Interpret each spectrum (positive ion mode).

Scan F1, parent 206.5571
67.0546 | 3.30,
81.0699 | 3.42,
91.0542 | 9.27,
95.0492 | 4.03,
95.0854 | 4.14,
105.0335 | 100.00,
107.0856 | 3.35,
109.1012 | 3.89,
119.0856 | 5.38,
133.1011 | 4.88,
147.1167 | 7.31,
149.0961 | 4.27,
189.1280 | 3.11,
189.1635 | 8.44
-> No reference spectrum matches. Formula: undetermined. It comes off at 355 s.

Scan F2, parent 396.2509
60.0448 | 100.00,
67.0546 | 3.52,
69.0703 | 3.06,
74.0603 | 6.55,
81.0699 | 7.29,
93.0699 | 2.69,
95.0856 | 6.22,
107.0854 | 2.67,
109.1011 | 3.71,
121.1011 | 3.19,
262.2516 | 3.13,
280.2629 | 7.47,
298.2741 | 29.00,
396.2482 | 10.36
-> A weak lead: SPBP 18:1;O3, C18H38NO6P, [M+H]+. Confidence 0.52. It comes off at 319 s.
Annotated peaks: m/z 60.0448 C2H6NO+ | m/z 74.0603 C3H8NO+ | m/z 81.0699 C6H9+ | m/z 95.0856 C7H11+ | m/z 298.2741 C18H36NO2+ (loss of H3PO4) | m/z 396.2482 C18H39NO6P+ (precursor)

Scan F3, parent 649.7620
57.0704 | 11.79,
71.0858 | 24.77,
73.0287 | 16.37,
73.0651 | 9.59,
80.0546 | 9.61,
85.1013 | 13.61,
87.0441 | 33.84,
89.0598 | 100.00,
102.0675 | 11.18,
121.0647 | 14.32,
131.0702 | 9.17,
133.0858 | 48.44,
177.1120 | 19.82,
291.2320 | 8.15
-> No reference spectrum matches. Formula: undetermined. Small ions: 133.0858 C6H13O3+, 131.0702 C6H11O3+, 121.0647 C8H9O+, 89.0598 C4H9O2+, 87.0441 C4H7O2+, 85.1013 C6H13+, 73.0651 C4H9O+, 73.0287 C3H5O2+, 71.0858 C5H11+, 57.0704 C4H9+. It comes off at 391 s.

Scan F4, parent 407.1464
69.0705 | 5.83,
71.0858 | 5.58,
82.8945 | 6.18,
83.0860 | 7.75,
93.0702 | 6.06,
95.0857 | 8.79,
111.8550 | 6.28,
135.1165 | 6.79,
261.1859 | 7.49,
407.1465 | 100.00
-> Best ion formula, uncertain: C22H24NaO6+. Confidence 0.62. It comes off at 374 s.
Annotated peaks: m/z 69.0705 C5H9+ | m/z 71.0858 C5H11+ | m/z 83.0860 C6H11+ | m/z 93.0702 C7H9+ | m/z 95.0857 C7H11+ | m/z 135.1165 C10H15+ | m/z 407.1465 C22H24NaO6+ (precursor)

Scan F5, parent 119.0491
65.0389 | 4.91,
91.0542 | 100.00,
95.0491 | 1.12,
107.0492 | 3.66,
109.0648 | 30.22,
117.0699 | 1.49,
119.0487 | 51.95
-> Composition C8H7O+; not identified further. Confidence 1.00. It comes off at 371 s.
Annotated peaks: m/z 65.0389 C5H5+ (loss of C3H2O) | m/z 91.0542 C7H7+ (loss of CO) | m/z 119.0487 C8H7O+ (precursor)
Structure candidates, most likely first: Phenylacetic acid, O=C(O)Cc1ccccc1 as [M+H-H2O]+ 0.30 | 4-ethenylidenecyclohexa-2,5-dien-1-one, C=C=C1C=CC(=O)C=C1 as [M+H]+ 0.04 | other 0.66

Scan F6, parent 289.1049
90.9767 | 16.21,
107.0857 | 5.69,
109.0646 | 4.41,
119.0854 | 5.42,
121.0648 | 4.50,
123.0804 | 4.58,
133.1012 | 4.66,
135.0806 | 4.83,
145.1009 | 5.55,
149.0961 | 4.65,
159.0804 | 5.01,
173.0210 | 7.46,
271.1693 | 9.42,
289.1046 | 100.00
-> Likely formula C14H18O5 ([M+Na]+, ion C14H18NaO5+). This scan alone may not settle the call. Confidence 0.71. It comes off at 243 s.
Annotated peaks: m/z 107.0857 C8H11+ | m/z 109.0646 C7H9O+ | m/z 119.0854 C9H11+ | m/z 121.0648 C8H9O+ | m/z 123.0804 C8H11O+ | m/z 133.1012 C10H13+ | m/z 135.0806 C9H11O+ | m/z 145.1009 C11H13+ | m/z 149.0961 C10H13O+ | m/z 159.0804 C11H11O+ | m/z 173.0210 C8H6NaO3+ | m/z 289.1046 C14H18NaO5+ (precursor)

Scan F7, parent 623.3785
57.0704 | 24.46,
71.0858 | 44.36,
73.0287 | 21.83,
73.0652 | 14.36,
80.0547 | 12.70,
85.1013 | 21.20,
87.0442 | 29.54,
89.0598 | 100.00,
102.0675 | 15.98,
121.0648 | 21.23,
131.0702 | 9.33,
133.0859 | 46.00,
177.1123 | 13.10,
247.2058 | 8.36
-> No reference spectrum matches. Ranked ion formulas (unconfirmed): C34H55O10+ 0.77. Top candidate: [M+H]+ of C34H54O10. Assuming C34H55O10+: fragment formulas: 247.2058 C17H27O+, 131.0702 C6H11O3+, 121.0648 C8H9O+, 87.0442 C4H7O2+, 85.1013 C6H13+, 73.0652 C4H9O+, 73.0287 C3H5O2+, 71.0858 C5H11+, 57.0704 C4H9+. It comes off at 391 s.

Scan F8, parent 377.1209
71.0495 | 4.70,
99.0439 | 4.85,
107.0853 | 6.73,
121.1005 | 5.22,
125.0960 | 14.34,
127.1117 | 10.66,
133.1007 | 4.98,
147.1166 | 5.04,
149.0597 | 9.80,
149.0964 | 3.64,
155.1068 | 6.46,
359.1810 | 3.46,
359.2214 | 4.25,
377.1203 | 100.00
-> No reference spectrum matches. Ranked ion formulas (unconfirmed): C17H22NaO8+ 0.24; C23H21O3S+ 0.17; C14H26KO9+ 0.15. Small ions: 155.1068 C9H15O2+, 149.0964 C10H13O+, 147.1166 C11H15+, 133.1007 C10H13+, 127.1117 C8H15O+, 125.0960 C8H13O+, 107.0853 C8H11+, 99.0439 C5H7O2+, 71.0495 C4H7O+. It comes off at 250 s.

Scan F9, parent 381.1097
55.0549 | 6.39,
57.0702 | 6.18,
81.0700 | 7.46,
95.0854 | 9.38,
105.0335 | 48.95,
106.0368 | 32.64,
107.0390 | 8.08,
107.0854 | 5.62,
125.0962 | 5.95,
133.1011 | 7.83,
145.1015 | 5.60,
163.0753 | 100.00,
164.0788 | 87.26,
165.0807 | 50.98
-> Best ion formula, uncertain: C20H22KO5+. It comes off at 387 s.

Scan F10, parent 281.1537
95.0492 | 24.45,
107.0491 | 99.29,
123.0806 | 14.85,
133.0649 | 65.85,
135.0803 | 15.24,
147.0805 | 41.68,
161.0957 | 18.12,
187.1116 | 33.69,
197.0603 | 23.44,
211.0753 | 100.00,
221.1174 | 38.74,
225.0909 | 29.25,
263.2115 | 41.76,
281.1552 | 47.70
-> Likely formula C19H20O2 ([M+H]+, ion C19H21O2+). Confidence 0.83. It comes off at 233 s.
Annotated peaks: m/z 95.0492 C6H7O+ | m/z 107.0491 C7H7O+ | m/z 123.0806 C8H11O+ | m/z 133.0649 C9H9O+ | m/z 135.0803 C9H11O+ | m/z 147.0805 C10H11O+ | m/z 161.0957 C11H13O+ | m/z 187.1116 C13H15O+ (loss of C6H6O) | m/z 197.0603 C13H9O2+ (loss of C6H12) | m/z 211.0753 C14H11O2+ (loss of C5H10) | m/z 225.0909 C15H13O2+ (loss of C4H8) | m/z 281.1552 C19H21O2+ (precursor)

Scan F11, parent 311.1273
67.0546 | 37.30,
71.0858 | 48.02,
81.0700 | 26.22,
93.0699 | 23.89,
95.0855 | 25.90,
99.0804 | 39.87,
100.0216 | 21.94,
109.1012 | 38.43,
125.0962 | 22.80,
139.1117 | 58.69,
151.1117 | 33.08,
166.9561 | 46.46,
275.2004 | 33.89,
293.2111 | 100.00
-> Composition C19H19O4+; not identified further. Another ion of the same compound would help confirm this. Confidence 0.91. It comes off at 287 s.
Annotated peaks: m/z 67.0546 C5H7+ | m/z 71.0858 C5H11+ | m/z 81.0700 C6H9+ | m/z 93.0699 C7H9+ | m/z 95.0855 C7H11+ | m/z 99.0804 C6H11O+ | m/z 109.1012 C8H13+ | m/z 125.0962 C8H13O+

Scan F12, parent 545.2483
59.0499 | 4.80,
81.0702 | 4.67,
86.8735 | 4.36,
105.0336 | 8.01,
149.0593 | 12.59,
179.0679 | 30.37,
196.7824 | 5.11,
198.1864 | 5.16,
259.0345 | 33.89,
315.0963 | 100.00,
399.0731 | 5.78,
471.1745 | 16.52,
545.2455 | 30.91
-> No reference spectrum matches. Ranked ion formulas (unconfirmed): C24H43NaO10P+ 0.41. It comes off at 349 s.

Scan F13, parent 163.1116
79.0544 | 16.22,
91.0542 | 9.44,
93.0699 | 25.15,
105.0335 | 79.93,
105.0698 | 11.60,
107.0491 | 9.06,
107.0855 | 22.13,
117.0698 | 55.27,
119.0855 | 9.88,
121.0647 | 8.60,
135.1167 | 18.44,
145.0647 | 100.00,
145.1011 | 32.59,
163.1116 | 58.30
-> Composition C11H15O+; not identified further. Confidence 1.00. It comes off at 237 s.
Annotated peaks: m/z 79.0544 C6H7+ (loss of C5H8O) | m/z 91.0542 C7H7+ (loss of C4H8O) | m/z 93.0699 C7H9+ (loss of C4H6O) | m/z 105.0335 C7H5O+ (loss of C4H10) | m/z 105.0698 C8H9+ (loss of C3H6O) | m/z 107.0491 C7H7O+ (loss of C4H8) | m/z 107.0855 C8H11+ (loss of C3H4O) | m/z 117.0698 C9H9+ (loss of C2H6O) | m/z 119.0855 C9H11+ (loss of C2H4O) | m/z 121.0647 C8H9O+ (loss of C3H6) | m/z 135.1167 C10H15+ (loss of CO) | m/z 145.1011 C11H13+ (loss of H2O) | m/z 163.1116 C11H15O+ (precursor)

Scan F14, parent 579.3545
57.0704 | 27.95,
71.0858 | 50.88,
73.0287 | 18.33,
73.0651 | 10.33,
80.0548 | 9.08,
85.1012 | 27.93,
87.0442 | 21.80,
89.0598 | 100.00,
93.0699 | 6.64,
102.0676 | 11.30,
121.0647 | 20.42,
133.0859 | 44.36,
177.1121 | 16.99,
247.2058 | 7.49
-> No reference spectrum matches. Ranked ion formulas (unconfirmed): C32H51O9+ 0.16. Small ions: 133.0859 C6H13O3+, 121.0647 C8H9O+, 93.0699 C7H9+, 89.0598 C4H9O2+, 87.0442 C4H7O2+, 85.1012 C6H13+, 73.0651 C4H9O+, 73.0287 C3H5O2+, 71.0858 C5H11+, 57.0704 C4H9+. It comes off at 389 s.

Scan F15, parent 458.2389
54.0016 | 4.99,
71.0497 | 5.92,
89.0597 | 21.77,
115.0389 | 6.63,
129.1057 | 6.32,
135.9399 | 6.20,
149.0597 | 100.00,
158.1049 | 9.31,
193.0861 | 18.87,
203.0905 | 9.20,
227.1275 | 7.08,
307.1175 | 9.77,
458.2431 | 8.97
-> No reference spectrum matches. Formula: undetermined. Small ions: 115.0389 C5H7O3+, 89.0597 C4H9O2+, 71.0497 C4H7O+. It comes off at 271 s.

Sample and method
MS platform: Q Exactive
Run type: blank
Method: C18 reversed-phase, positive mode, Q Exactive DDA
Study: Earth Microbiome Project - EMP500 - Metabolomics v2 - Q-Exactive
